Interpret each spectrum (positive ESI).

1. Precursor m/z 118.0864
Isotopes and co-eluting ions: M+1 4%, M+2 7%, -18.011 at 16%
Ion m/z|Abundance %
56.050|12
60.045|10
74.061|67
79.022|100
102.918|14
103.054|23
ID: Ion formula C5H12NO2+; adduct and structure open. This scan alone may not settle the call. Some main peaks are unassigned, so the spectrum may be mixed. Observed at 134 s. CE 35.

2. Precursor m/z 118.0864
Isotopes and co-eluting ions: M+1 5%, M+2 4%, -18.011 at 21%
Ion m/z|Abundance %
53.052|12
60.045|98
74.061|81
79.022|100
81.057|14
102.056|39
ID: Best ion formula, uncertain: C5H12NO2+. Observed at 157 s. CE 35.
Fragment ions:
- m/z 60.045 C2H6NO+ loss of C3H6O
- m/z 74.061 C3H8NO+ loss of C2H4O
- m/z 102.056 C4H8NO2+ loss of CH4

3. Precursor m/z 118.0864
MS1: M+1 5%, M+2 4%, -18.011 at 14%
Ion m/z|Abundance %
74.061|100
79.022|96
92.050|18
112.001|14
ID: Best ion formula, uncertain: C5H12NO2+. Some main peaks are unassigned, so the spectrum may be mixed. Observed at 179 s. CE 35.

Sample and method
Species: Mus musculus
Acquired on: Thermo Q Exactive Orbitrap
Study design: Atlas of fetal mouse metabolism during mid-to-late gestation in normal and diabetic (Akita) pregnancy using 13C-glucose infusion. Fetal tissues were harvested at several embryonic days and infusion time points. This dataset covers placenta samples from wild type and Akita dams.
Genotype: wild type
Method: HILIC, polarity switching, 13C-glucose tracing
Material: placenta
This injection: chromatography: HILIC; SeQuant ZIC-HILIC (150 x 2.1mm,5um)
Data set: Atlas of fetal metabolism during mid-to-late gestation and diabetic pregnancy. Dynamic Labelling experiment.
